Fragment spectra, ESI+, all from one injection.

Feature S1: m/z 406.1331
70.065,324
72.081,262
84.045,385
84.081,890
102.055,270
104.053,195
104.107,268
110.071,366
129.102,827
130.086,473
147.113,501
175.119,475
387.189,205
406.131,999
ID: Tentative formulas, best first: C21H20N5O2S+ (score 0.25, explains 89%). Fragments with one fitting formula: 147.113 C6H15N2O2+, 130.086 C6H12NO2+, 129.102 C6H13N2O+, 110.071 C5H8N3+, 104.107 C5H14NO+, 102.055 C4H8NO2+, 84.081 C5H10N+, 84.045 C4H6NO+, 72.081 C4H10N+, 70.065 C4H8N+. Commonly read as 110.071 (histidine immonium), 104.107 (choline), 84.081 (lysine or pipecolate immonium), though other structures fit. It comes off at 0.3 min.

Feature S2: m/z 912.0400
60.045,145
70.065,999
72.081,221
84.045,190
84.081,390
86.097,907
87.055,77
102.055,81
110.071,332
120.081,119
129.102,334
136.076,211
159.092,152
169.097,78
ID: Fragments with one fitting formula: 159.092 C10H11N2+, 136.076 C8H10NO+, 129.102 C6H13N2O+, 120.081 C8H10N+, 110.071 C5H8N3+, 102.055 C4H8NO2+, 87.055 C3H7N2O+, 86.097 C5H12N+, 84.081 C5H10N+, 84.045 C4H6NO+, 72.081 C4H10N+, 70.065 C4H8N+, 60.045 C2H6NO+. Commonly read as 159.092 (tryptophan immonium), 136.076 (tyrosine immonium), 110.071 (histidine immonium), though other structures fit. It comes off at 4.6 min.

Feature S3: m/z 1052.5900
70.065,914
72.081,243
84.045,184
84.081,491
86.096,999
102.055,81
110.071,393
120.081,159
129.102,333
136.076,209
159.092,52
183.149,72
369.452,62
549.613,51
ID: Fragments with one fitting formula: 159.092 C10H11N2+, 136.076 C8H10NO+, 120.081 C8H10N+, 110.071 C5H8N3+, 102.055 C4H8NO2+, 86.096 C5H12N+, 84.081 C5H10N+, 84.045 C4H6NO+, 72.081 C4H10N+, 70.065 C4H8N+. Commonly read as 136.076 (tyrosine immonium), 120.081 (phenylalanine immonium), 110.071 (histidine immonium), though other structures fit. It comes off at 4.6 min.

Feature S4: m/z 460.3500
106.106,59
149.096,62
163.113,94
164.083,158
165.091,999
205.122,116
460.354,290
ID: Tentative composition C29H47O4+. The selected precursor is its M+1 isotope peak. It comes off at 8.3 min.

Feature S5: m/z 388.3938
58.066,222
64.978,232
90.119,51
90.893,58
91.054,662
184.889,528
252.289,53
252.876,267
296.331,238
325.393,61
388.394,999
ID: Fragments with one fitting formula: 91.054 C7H7+, 58.066 C3H8N+. Commonly read as 91.054 (benzyl or tropylium), though other structures fit. It comes off at 11.8 min.

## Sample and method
Organism: Mus musculus
Acquired on: Q Exactive
Study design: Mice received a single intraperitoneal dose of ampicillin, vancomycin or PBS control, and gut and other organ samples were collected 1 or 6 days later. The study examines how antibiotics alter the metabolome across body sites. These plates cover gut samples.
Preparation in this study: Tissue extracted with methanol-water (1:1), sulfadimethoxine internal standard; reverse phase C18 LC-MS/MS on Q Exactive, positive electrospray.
Sample: method: reverse phase C18, positive ESI, Q Exactive; extract: methanol-water (1:1)
Data set: ABX 3D Mouse Plates 1-16
Keywords: 3DMouse
